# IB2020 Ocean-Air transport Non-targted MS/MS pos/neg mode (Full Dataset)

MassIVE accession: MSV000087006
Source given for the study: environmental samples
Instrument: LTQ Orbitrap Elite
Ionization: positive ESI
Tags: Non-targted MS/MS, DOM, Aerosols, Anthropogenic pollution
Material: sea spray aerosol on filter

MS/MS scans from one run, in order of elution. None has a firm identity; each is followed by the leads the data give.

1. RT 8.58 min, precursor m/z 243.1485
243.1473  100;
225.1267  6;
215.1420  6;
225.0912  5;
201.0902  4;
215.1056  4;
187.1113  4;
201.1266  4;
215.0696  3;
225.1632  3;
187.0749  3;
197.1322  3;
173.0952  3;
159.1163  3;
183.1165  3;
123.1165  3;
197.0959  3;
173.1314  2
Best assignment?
Low-mass fragments fit 173.1314 C13H17+, 159.1163 C12H15+, 123.1165 C9H15+.

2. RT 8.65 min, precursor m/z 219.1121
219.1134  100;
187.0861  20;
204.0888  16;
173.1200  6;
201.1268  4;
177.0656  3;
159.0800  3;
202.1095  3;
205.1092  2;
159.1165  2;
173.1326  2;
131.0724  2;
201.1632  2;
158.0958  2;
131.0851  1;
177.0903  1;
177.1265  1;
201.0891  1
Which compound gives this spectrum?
Ion C12H15N2O2+, likely [M+H]+ of C12H14N2O2; structure open.
Possible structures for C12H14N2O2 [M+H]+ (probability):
1,3,3-trimethyl-2-methylidene-5-nitroindole, C=C1N(C)c2ccc([N+](=O)[O-])cc2C1(C)C 13%
2,2,4-trimethyl-6-nitro-1H-quinoline, CC1=CC(C)(C)Nc2ccc([N+](=O)[O-])cc21 11%
not listed 76%
Peak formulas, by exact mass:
131.0851: C10H11+ (C2H4N2O2 lost)
158.0958: C11H12N+ (CH3NO2 lost)
159.0800: C11H11O+ (CH4N2O lost)
177.0656: C9H9N2O2+ (C3H6 lost)
177.0903: C11H13O2+ (CH2N2 lost)
187.0861: C11H11N2O+ (CH4O lost)
202.1095: C12H14N2O+•
204.0888: C11H12N2O2+•
219.1134: precursor

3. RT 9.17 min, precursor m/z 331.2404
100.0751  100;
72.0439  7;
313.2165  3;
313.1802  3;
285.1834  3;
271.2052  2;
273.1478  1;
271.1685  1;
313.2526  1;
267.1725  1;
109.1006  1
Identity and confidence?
Candidate ion formulas, none certain: C17H35N2O2S+ (score 0.10, explains 55%). Low-mass fragments fit 100.0751 C5H10NO+, 72.0439 C3H6NO+.

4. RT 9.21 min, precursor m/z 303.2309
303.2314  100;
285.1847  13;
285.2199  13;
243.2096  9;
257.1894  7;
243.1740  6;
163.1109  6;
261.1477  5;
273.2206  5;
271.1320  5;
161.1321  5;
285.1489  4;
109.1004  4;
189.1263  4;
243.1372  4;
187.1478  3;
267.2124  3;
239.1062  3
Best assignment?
The ion is C20H31O2+.
Peak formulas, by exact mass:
109.1004: C8H13+
161.1321: C12H17+
163.1109: C11H15O+
187.1478: C14H19+
189.1263: C13H17O+
243.1740: C17H23O+ (C3H8O lost)
243.2096: C18H27+ (C2H4O2 lost)
257.1894: C18H25O+ (C2H6O lost)
273.2206: C19H29O+ (CH2O lost)
285.2199: C20H29O+ (H2O lost)
303.2314: precursor

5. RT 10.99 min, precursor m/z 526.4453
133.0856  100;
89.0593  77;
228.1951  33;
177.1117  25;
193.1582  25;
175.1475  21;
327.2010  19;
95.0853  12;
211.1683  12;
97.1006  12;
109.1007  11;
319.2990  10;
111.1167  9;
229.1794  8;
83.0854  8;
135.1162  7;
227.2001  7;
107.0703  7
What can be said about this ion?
Best ion formula, uncertain: C31H60NO5+. This spectrum alone may not be enough to confirm it.
Peak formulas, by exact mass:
83.0854: C6H11+
95.0853: C7H11+
97.1006: C7H13+
107.0703: C4H11O3+
109.1007: C8H13+
111.1167: C8H15+
135.1162: C10H15+
175.1475: C13H19+
193.1582: C13H21O+
211.1683: C13H23O2+
227.2001: C14H27O2+
228.1951: C13H26NO2+
229.1794: C13H25O3+
319.2990: C22H39O+

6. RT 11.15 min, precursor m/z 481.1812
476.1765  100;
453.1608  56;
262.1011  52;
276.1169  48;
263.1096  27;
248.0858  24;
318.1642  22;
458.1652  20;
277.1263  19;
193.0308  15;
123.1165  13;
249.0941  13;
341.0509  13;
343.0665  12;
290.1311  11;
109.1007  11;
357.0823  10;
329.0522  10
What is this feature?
Likely metal adduct ion.

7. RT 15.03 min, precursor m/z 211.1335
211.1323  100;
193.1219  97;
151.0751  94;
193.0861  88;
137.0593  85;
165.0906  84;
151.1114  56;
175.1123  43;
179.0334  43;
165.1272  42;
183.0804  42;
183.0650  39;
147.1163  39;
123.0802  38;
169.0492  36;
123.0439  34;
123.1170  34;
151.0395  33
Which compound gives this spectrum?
Mass differences fit H2O to 193.1219, 2 H2O to 175.1123, C2H6O to 165.0906, C2H4O2 to 151.1114. Low-mass fragments fit 165.1272 C11H17O+, 165.0906 C10H13O2+, 151.1114 C10H15O+, 151.0751 C9H11O2+, 147.1163 C11H15+, 137.0593 C8H9O2+, 123.0802 C8H11O+, 123.0439 C7H7O2+.

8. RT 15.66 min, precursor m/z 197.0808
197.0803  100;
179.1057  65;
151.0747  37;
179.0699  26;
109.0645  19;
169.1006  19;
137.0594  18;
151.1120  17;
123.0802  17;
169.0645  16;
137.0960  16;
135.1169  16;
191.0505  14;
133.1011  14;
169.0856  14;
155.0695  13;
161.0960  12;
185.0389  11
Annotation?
The ion is C10H13O4+.

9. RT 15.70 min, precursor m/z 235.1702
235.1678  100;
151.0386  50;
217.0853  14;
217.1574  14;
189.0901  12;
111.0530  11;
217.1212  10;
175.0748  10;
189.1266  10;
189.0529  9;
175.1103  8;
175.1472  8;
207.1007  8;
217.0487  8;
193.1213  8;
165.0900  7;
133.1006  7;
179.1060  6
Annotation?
Low-mass fragments fit 133.1006 C10H13+.
